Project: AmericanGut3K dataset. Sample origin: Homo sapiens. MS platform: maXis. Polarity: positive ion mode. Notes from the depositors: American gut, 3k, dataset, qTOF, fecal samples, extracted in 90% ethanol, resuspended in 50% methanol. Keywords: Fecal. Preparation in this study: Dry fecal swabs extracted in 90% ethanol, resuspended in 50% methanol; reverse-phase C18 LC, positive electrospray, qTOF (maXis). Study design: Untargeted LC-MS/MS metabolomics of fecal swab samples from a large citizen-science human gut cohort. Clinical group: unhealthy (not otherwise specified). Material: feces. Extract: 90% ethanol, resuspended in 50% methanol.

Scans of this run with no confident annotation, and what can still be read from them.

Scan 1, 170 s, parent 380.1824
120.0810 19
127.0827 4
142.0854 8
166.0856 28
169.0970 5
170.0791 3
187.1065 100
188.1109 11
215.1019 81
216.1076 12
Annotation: Tentatively Asp-Val-Phe, CC(C)C(NC(=O)C(N)CC(=O)O)C(=O)NC(Cc1ccccc1)C(=O)O or a related isomer (C18H25N3O6, [M+H]+). Confidence 0.68.
Annotated peaks: m/z 215.1019 C9H15N2O4+ | m/z 187.1065 C8H15N2O3+ | m/z 169.0970 C8H13N2O2+ | m/z 166.0856 C9H12NO2+ | m/z 142.0854 C7H12NO2+ | m/z 120.0810 C8H10N+
Candidates for C18H25N3O6 [M+H]+, with the chance of each: Asp-Val-Phe, CC(C)C(NC(=O)C(N)CC(=O)O)C(=O)NC(Cc1ccccc1)C(=O)O, p=0.68 | none of these, p=0.32

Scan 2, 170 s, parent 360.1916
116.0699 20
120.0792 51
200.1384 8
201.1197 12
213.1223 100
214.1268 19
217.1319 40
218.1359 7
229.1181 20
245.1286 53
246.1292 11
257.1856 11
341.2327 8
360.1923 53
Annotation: Likely Phe-Pro-Pro, NC(Cc1ccccc1)C(=O)N1CCCC1C(=O)N1CCCC1C(=O)O or a close isomer (C19H25N3O4, [M+H]+). Class: Polypeptides. Confidence 0.72.
Annotated peaks: m/z 360.1923 C19H26N3O4+ (precursor) | m/z 245.1286 C14H17N2O2+ | m/z 229.1181 C10H17N2O4+ | m/z 217.1319 C13H17N2O+ | m/z 213.1223 C10H17N2O3+ | m/z 200.1384 C9H18N3O2+ | m/z 120.0792 C8H10N+ | m/z 116.0699 C5H10NO2+
Candidates for C19H25N3O4 [M+H]+, with the chance of each: Phe-Pro-Pro, NC(Cc1ccccc1)C(=O)N1CCCC1C(=O)N1CCCC1C(=O)O, p=0.72 | none of these, p=0.28

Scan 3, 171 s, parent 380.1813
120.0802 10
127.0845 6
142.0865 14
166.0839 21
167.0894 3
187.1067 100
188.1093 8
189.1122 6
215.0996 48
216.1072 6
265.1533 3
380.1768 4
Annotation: Tentatively Asp-Val-Phe, CC(C)C(NC(=O)C(N)CC(=O)O)C(=O)NC(Cc1ccccc1)C(=O)O or a related isomer (C18H25N3O6, [M+H]+). Confidence 0.52.
Annotated peaks: m/z 380.1768 C18H26N3O6+ (precursor) | m/z 187.1067 C8H15N2O3+ | m/z 142.0865 C7H12NO2+ | m/z 120.0802 C8H10N+
Candidates for C18H25N3O6 [M+H]+, with the chance of each: Asp-Val-Phe, CC(C)C(NC(=O)C(N)CC(=O)O)C(=O)NC(Cc1ccccc1)C(=O)O, p=0.52 | none of these, p=0.48

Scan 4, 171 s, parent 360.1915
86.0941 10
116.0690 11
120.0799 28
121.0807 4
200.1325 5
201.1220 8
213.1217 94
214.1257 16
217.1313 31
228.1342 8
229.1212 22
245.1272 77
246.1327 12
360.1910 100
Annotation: Likely Phe-Pro-Pro, NC(Cc1ccccc1)C(=O)N1CCCC1C(=O)N1CCCC1C(=O)O or a close isomer (C19H25N3O4, [M+H]+). Confidence 0.74.
Annotated peaks: m/z 360.1910 C19H26N3O4+ (precursor) | m/z 245.1272 C14H17N2O2+ | m/z 229.1212 C15H17O2+ | m/z 228.1342 C10H18N3O3+ | m/z 217.1313 C13H17N2O+ | m/z 213.1217 C10H17N2O3+ | m/z 201.1220 C9H17N2O3+ | m/z 120.0799 C8H10N+ | m/z 116.0690 C5H10NO2+
Candidates for C19H25N3O4 [M+H]+, with the chance of each: Phe-Pro-Pro, NC(Cc1ccccc1)C(=O)N1CCCC1C(=O)N1CCCC1C(=O)O, p=0.74 | none of these, p=0.26

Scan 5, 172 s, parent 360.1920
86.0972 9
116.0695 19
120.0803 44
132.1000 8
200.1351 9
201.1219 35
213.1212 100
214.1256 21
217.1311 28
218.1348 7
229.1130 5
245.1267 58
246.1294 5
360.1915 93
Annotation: Likely Phe-Pro-Pro, NC(Cc1ccccc1)C(=O)N1CCCC1C(=O)N1CCCC1C(=O)O or a close isomer (C19H25N3O4, [M+H]+). Confidence 0.72.
Annotated peaks: m/z 360.1915 C19H26N3O4+ (precursor) | m/z 245.1267 C14H17N2O2+ | m/z 217.1311 C13H17N2O+ | m/z 213.1212 C10H17N2O3+ | m/z 201.1219 C9H17N2O3+ | m/z 120.0803 C8H10N+ | m/z 116.0695 C5H10NO2+
Candidates for C19H25N3O4 [M+H]+, with the chance of each: Phe-Pro-Pro, NC(Cc1ccccc1)C(=O)N1CCCC1C(=O)N1CCCC1C(=O)O, p=0.72 | none of these, p=0.28

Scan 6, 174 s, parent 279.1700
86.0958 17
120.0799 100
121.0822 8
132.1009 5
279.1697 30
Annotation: Tentatively H-Phe-Leu-OH, CC(C)CC(NC(=O)C(N)Cc1ccccc1)C(=O)O or a related isomer (C15H22N2O3, [M+H]+). Class: Carboxylic acids and derivatives. Confidence 0.55.
Annotated peaks: m/z 279.1697 C15H23N2O3+ (precursor) | m/z 132.1009 C6H14NO2+ | m/z 120.0799 C8H10N+ | m/z 86.0958 C5H12N+

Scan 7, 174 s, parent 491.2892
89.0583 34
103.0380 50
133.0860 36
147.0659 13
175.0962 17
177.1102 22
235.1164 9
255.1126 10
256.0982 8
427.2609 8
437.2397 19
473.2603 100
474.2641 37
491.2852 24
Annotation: Tentative composition C28H44O5P+. The call may need more than this one scan.

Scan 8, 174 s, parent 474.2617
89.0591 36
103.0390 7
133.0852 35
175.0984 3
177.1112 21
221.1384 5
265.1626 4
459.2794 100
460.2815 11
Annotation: Fragments with one fitting formula: 103.0390 C4H7O3+, 89.0591 C4H9O2+. Possible markers: 89.0591 (polyethylene glycol unit).

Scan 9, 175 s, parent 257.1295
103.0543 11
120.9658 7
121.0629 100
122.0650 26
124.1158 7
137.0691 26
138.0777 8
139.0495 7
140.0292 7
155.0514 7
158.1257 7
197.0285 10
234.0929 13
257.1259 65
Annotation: Tentative composition C15H17N2O2+. This scan alone may not settle the call. Much of the strong signal is not assigned to this ion.

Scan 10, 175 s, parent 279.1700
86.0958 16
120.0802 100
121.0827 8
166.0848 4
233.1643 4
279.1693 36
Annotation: Tentatively H-Phe-Leu-OH, CC(C)CC(NC(=O)C(N)Cc1ccccc1)C(=O)O or a related isomer (C15H22N2O3, [M+H]+). Confidence 0.55.
Annotated peaks: m/z 279.1693 C15H23N2O3+ (precursor) | m/z 233.1643 C14H21N2O+ (loss of CH2O2) | m/z 120.0802 C8H10N+ | m/z 86.0958 C5H12N+

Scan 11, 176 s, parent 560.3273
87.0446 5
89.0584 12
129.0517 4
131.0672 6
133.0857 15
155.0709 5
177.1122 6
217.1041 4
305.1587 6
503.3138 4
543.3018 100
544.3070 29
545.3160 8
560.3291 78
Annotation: Tentative composition C24H50NO13+. Confidence 0.66.
Annotated peaks: m/z 560.3291 C24H50NO13+ (precursor) | m/z 543.3018 C24H47O13+ (loss of NH3) | m/z 305.1587 C14H25O7+ | m/z 133.0857 C6H13O3+ | m/z 89.0584 C4H9O2+ | m/z 87.0446 C4H7O2+
Candidates for C24H46O13 [M+NH4]+, with the chance of each: OCCOCCOCCOCCOCCOC1COC2C(OCCOCCOCCOCCO)COC12 (in silico), p=0.09 | OCCOCCOCCOCCOCCOC=COC=COCCOCCOCCOCCOCCO (in silico), p=0.04 | O=C(O)CCCCC(=O)OCCOCCOCCOCCOCCOCCOCCOCCOCCO, p=0.03 | none of these, p=0.84

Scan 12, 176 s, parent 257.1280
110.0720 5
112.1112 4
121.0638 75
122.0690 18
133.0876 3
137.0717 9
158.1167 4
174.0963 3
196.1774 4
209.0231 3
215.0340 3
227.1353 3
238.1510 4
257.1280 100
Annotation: Tentative composition C15H17N2O2+. This scan alone may not settle the call. Confidence 0.78.
Annotated peaks: m/z 257.1280 C15H17N2O2+ (precursor) | m/z 121.0638 C8H9O+

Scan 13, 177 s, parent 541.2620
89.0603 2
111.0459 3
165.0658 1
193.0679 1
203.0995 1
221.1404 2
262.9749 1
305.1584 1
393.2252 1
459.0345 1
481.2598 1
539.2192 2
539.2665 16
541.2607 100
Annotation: Tentative composition C22H46KO12+. This scan alone may not settle the call.

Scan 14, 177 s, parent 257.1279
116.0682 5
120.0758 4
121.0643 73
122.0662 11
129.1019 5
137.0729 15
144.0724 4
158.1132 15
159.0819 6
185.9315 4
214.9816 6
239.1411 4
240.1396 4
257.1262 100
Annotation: Tentative composition C15H17N2O2+. Confidence 0.80.
Annotated peaks: m/z 257.1262 C15H17N2O2+ (precursor) | m/z 121.0643 C8H9O+

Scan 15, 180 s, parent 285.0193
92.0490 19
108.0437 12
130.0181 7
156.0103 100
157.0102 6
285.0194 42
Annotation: [M+H]+ of C10H9ClN4O2S, probably Sulfachloropyridazine, Nc1ccc(S(=O)(=O)Nc2ccc(Cl)nn2)cc1. Confidence 0.89.
Annotated peaks: m/z 285.0194 C10H10ClN4O2S+ (precursor) | m/z 156.0103 C6H6NO2S+ (*S(=O)(=O)c1ccc(N)cc1) | m/z 108.0437 C6H6NO+ | m/z 92.0490 C6H6N+ (*c1ccc(N)cc1)
Candidates for C10H9ClN4O2S [M+H]+, with the chance of each: Sulfachloropyridazine, Nc1ccc(S(=O)(=O)Nc2ccc(Cl)nn2)cc1, p=0.89 | Sulfaclozine, Nc1ccc(S(=O)(=O)Nc2cncc(Cl)n2)cc1, p=0.04 | none of these, p=0.07

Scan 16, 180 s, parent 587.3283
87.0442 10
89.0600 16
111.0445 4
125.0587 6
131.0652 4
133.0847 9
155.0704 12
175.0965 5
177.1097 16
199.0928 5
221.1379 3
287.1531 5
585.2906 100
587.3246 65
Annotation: Tentative composition C26H51O14+.

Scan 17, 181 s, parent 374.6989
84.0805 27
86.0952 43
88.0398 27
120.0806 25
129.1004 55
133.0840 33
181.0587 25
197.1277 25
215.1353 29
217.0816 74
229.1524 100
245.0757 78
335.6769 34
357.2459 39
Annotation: Fragments with one fitting formula: 120.0806 C8H10N+, 88.0398 C3H6NO2+, 86.0952 C5H12N+, 84.0805 C5H10N+. Possible markers: 120.0806 (phenylalanine immonium), 86.0952 (leucine or isoleucine immonium), 84.0805 (lysine or pipecolate immonium).

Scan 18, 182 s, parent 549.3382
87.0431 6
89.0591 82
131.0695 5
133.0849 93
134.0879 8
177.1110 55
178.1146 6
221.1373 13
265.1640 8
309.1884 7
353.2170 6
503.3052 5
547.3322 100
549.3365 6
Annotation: Fragments with one fitting formula: 89.0591 C4H9O2+, 87.0431 C4H7O2+. Possible markers: 89.0591 (polyethylene glycol unit).

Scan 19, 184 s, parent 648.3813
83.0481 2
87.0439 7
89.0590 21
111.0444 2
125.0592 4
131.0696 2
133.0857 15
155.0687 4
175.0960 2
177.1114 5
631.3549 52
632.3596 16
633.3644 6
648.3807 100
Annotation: Ion C28H58NO15+, likely [M+NH4]+ of C28H54O15; structure open.

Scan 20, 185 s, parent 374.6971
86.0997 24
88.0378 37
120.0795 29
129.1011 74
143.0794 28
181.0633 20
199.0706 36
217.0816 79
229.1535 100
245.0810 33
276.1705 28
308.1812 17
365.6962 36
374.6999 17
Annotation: Fragments with one fitting formula: 120.0795 C8H10N+. Possible markers: 120.0795 (phenylalanine immonium).

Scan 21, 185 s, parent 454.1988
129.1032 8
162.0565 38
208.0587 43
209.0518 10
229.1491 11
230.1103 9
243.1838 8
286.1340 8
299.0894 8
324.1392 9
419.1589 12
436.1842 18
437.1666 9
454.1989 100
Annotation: Precursor loses H2O to 436.1842, H2O + NH3 to 419.1589.

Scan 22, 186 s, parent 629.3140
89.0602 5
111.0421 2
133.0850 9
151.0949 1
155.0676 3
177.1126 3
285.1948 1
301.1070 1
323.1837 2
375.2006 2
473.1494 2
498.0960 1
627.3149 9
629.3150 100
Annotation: Fragments with one fitting formula: 89.0602 C4H9O2+. Possible markers: 89.0602 (polyethylene glycol unit).

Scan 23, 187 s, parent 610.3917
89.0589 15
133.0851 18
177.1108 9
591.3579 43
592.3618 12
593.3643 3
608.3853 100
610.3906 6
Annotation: Tentative composition C26H58NO14+. What was isolated is the M+2 isotope of that ion. Confidence 0.53.

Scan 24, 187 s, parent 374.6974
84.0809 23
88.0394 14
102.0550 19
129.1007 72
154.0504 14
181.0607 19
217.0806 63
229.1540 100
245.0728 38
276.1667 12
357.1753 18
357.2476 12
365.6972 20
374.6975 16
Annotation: Fragments with one fitting formula: 102.0550 C4H8NO2+, 88.0394 C3H6NO2+, 84.0809 C5H10N+. Possible markers: 84.0809 (lysine or pipecolate immonium).

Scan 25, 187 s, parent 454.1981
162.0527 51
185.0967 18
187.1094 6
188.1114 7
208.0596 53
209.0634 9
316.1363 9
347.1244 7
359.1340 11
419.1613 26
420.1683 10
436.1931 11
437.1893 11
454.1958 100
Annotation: No annotation.

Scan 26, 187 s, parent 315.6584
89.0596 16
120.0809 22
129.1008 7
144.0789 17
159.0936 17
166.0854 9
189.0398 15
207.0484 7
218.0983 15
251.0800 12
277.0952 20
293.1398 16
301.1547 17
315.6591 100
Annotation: Fragments with one fitting formula: 89.0596 C4H9O2+. Possible markers: 89.0596 (polyethylene glycol unit).

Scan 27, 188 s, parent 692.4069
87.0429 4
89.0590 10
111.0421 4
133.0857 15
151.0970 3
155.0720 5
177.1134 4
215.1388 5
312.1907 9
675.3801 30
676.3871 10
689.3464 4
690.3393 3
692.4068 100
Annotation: Ion C30H62NO16+, likely [M+NH4]+ of C30H58O16; structure open. Confidence 0.87.
Annotated peaks: m/z 692.4068 C30H62NO16+ (precursor) | m/z 675.3801 C30H59O16+ (loss of NH3) | m/z 312.1907 C17H28O5+• | m/z 155.0720 C11H9N+• | m/z 133.0857 C6H13O3+ | m/z 89.0590 C4H9O2+ | m/z 87.0429 C4H7O2+
Candidates for C30H58O16 [M+NH4]+, with the chance of each: OCCOCCOCCOCCOCCOCCOC1COC2C(OCCOCCOCCOCCOCCOCCO)COC12 (in silico), p=0.08 | O=C(O)CCCCC(=O)OCCOCCOCCOCCOCCOCCOCCOCCOCCOCCOCCOCCO, p=0.04 | O=C(CCCCC(=O)OCCOCCOCCOCCOCCOCCO)OCCOCCOCCOCCOCCOCCO (in silico), p=0.03 | none of these, p=0.85

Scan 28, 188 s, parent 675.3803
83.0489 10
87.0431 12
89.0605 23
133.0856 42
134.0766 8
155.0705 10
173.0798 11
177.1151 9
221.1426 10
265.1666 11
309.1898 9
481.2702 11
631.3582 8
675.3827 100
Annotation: Fragments with one fitting formula: 155.0705 C8H11O3+, 133.0856 C6H13O3+, 87.0431 C4H7O2+. Possible markers: 133.0856 (polyethylene glycol unit).

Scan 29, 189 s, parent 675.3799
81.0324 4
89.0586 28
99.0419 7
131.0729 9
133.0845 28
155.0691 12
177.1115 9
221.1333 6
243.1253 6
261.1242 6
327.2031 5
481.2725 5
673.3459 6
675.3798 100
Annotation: Tentative composition C30H59O16+. This scan alone may not settle the call. Confidence 0.80.
Annotated peaks: m/z 675.3798 C30H59O16+ (precursor) | m/z 155.0691 C8H11O3+ | m/z 133.0845 C6H13O3+ | m/z 89.0586 C4H9O2+ | m/z 81.0324 C5H5O+
Candidates for C30H58O16 [M+H]+, with the chance of each: COCC(OC)C(OC)C(OC1OC(COC2OC(COC)C(OC)C(OC)C2OC)C(OC)C(OC)C1OC)C(COC)OC, p=0.10 | COC(=O)CCOCCOCCOCCOCCOCCOCCOCCOCCOCCOCCOCCOCCC(=O)OC, p=0.08 | COCC(OC)C(OC)C(OC)C(COC1OC(COC)C(OC)C(OC2OC(COC)C(OC)C(OC)C2OC)C1OC)OC, p=0.08 | COCC(OC)C(OC)C(OC)C(COC1OC(COC2OC(COC)C(OC)C(OC)C2OC)C(OC)C(OC)C1OC)OC, p=0.07 | COC(=O)CCOCCOCCOCCOCCOCCOCCOCCOCCOCCOCCOCCOCCOC(C)=O, p=0.06 | none of these, p=0.61
